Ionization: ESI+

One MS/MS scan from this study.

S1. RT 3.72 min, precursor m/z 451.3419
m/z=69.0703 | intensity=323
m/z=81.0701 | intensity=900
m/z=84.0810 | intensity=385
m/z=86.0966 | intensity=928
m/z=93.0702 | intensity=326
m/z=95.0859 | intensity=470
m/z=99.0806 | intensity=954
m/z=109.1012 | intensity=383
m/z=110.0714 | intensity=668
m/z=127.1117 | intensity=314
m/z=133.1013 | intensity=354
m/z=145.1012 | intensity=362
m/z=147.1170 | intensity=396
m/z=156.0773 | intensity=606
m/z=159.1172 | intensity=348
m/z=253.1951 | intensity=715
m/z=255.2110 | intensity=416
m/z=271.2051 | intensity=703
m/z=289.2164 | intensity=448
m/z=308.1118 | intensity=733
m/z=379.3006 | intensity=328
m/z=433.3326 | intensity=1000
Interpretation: Ranked ion formulas (unconfirmed): C28H43N4O+ (score 0.55, explains 89%). Top candidate: [M+H]+ of C28H42N4O. If C28H43N4O+: main product ions: 433.3326 C28H41N4+, 271.2051 C19H27O+, 255.2110 C19H27+, 253.1951 C19H25+, 159.1172 C12H15+, 147.1170 C11H15+, 145.1012 C11H13+, 133.1013 C10H13+, 127.1117 C8H15O+, 110.0714 C5H8N3+, 109.1012 C8H13+, 99.0806 C6H11O+, 95.0859 C7H11+, 93.0702 C7H9+, 86.0966 C5H12N+, 84.0810 C5H10N+, 81.0701 C6H9+, 69.0703 C5H9+. Neutral losses: H2O to 433.3326.
